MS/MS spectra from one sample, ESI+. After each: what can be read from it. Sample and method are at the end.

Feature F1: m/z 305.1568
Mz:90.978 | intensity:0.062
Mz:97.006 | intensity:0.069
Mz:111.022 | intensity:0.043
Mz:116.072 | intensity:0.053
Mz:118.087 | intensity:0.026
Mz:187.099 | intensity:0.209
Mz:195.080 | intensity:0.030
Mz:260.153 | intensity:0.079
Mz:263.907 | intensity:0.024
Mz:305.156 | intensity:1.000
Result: Tentative composition C12H26NaO7+. Another ion of the same compound would help confirm this. Eluted at 73 s.

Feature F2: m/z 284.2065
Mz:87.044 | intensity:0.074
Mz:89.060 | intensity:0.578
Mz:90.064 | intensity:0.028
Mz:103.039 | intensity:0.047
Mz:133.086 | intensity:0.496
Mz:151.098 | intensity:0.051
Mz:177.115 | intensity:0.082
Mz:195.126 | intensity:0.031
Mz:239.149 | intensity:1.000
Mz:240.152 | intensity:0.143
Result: Neutral losses: C2H7N to 239.149. Peaks explained: 239.149 C10H23O6+, 103.039 C4H7O3+, 89.060 C4H9O2+, 87.044 C4H7O2+. Tentatively 3,6,9,12,15-Pentaoxaheptadecan-1-ol, CCOCCOCCOCCOCCOCCO (C12H26O6, [M+NH4]+). Likely class: Organooxygen compounds. (p = 0.55). Eluted at 73 s.
Candidates for C12H26O6 [M+NH4]+, with the chance of each: 3,6,9,12,15-Pentaoxaheptadecan-1-ol, CCOCCOCCOCCOCCOCCO (55%); other (45%)

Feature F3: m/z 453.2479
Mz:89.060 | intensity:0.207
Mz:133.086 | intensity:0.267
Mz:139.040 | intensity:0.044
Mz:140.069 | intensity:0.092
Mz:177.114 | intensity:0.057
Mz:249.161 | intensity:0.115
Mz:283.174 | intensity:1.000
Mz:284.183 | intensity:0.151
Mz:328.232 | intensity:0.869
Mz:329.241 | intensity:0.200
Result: By mass alone: 89.060 C4H9O2+. Possible markers: 89.060 (polyethylene glycol unit). Eluted at 75 s.

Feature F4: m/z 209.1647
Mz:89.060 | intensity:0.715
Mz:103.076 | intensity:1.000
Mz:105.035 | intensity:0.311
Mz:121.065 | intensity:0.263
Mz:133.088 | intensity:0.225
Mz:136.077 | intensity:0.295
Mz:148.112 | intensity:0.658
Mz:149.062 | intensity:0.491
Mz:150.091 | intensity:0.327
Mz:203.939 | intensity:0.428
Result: Neutral losses: C3H9N to 150.091. Tentative composition C12H21N2O+. Another ion of the same compound would help confirm this. Much of the strong signal is not assigned to this ion. Eluted at 76 s.

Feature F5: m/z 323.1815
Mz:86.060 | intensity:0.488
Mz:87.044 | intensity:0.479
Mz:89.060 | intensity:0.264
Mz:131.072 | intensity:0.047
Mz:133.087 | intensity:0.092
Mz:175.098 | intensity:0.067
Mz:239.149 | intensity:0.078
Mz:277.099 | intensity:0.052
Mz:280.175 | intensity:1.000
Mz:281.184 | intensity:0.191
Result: By mass alone: 89.060 C4H9O2+, 87.044 C4H7O2+, 86.060 C4H8NO+. Possible markers: 89.060 (polyethylene glycol unit). Candidate ion formulas, none certain: C13H27N2O7+ (score 0.11, explains 65%). Eluted at 77 s.

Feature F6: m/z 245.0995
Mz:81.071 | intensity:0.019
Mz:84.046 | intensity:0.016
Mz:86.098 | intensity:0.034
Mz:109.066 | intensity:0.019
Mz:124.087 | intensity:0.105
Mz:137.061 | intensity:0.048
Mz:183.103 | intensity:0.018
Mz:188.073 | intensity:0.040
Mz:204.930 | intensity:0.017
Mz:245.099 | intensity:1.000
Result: By mass alone: 124.087 C6H10N3+, 109.066 C7H9O+. Eluted at 78 s.

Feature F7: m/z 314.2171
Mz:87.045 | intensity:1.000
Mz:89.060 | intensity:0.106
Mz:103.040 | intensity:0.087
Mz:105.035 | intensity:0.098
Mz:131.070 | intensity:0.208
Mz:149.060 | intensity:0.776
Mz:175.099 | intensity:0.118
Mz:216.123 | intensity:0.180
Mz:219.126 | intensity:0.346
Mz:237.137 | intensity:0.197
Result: Tentative composition C13H32NO7+. Another ion of the same compound would help confirm this. (p = 0.73). Eluted at 80 s.

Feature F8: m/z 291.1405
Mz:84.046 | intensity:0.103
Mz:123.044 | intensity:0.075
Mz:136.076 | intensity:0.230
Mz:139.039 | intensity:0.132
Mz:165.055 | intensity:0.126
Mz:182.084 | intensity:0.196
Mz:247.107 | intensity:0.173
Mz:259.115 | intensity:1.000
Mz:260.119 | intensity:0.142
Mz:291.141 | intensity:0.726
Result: Neutral losses: CH4O to 259.115. Tentative composition C11H24NaO7+. Another ion of the same compound would help confirm this. (p = 0.57). Eluted at 80 s.

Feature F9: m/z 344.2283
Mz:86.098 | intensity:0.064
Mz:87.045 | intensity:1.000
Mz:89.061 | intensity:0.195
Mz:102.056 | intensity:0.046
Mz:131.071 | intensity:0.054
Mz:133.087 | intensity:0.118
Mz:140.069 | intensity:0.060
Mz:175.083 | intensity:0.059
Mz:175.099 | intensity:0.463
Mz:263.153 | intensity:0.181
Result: The ion is C14H34NO8+. This scan alone may not settle the call. (p = 0.91). Eluted at 82 s.

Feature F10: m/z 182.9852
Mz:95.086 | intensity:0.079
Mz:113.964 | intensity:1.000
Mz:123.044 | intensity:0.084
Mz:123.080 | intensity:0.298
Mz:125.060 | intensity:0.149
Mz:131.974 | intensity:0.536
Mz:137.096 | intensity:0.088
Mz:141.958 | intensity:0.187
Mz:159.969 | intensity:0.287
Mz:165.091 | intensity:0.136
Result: Likely iron adduct ion: FeC5H7N2O2+. This scan alone may not settle the call. (p = 0.92). Eluted at 82 s.

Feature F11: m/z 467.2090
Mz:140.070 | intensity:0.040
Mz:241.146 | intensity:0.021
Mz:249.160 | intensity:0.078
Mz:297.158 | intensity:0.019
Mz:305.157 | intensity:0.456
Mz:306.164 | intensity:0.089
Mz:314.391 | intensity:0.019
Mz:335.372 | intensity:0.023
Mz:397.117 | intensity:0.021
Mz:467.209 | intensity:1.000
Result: Neutral losses: C6H10O5 to 305.157. Likely formula C18H36O12 ([M+Na]+, ion C18H36NaO12+). Another ion of the same compound would help confirm this. (p = 0.81). Eluted at 83 s.

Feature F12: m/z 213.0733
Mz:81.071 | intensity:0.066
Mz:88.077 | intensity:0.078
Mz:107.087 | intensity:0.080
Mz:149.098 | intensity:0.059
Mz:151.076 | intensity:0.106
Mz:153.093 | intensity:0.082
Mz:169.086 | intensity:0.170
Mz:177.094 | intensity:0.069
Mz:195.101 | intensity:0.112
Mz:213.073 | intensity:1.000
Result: Tentative composition C8H14NaO5+. Another ion of the same compound would help confirm this. Eluted at 83 s.

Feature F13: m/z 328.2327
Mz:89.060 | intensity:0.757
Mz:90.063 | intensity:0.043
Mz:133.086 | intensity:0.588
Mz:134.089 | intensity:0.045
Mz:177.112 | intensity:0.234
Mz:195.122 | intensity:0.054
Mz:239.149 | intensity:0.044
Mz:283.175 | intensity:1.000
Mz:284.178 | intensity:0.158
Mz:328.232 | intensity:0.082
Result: Assigned ions: 283.175 C12H27O7+, 239.149 C10H23O6+, 195.122 C8H19O5+, 89.060 C4H9O2+. Tentatively CCOCCOCCOCCOCCOCCOCCO (C14H30O7, [M+NH4]+). Likely class: Organooxygen compounds. (p = 0.62). Eluted at 84 s.
Candidates for C14H30O7 [M+NH4]+, with the chance of each: CCOCCOCCOCCOCCOCCOCCO (62%); other (38%)

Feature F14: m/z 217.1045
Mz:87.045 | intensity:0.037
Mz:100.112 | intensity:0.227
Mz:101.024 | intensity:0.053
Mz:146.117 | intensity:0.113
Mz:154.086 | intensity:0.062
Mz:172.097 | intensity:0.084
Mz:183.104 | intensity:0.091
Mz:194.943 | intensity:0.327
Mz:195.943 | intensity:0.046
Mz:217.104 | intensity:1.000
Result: Likely inorganic or metal-containing ion. This scan alone may not settle the call. (p = 0.78). Eluted at 84 s.

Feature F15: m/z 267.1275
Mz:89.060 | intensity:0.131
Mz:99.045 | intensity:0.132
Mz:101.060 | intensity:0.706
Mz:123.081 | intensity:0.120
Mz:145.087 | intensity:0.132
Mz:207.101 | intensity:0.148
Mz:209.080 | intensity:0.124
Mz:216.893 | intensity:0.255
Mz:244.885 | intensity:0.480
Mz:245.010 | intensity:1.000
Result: By mass alone: 145.087 C7H13O3+, 101.060 C5H9O2+, 89.060 C4H9O2+. Eluted at 84 s.

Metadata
Listed for the study as a whole: Homo sapiens, environmental samples
Acquired on: Orbitrap (Q-Exactive)
Preparation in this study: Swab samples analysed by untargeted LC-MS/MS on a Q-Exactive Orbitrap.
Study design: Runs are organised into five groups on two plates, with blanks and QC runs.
Material: swab
MassIVE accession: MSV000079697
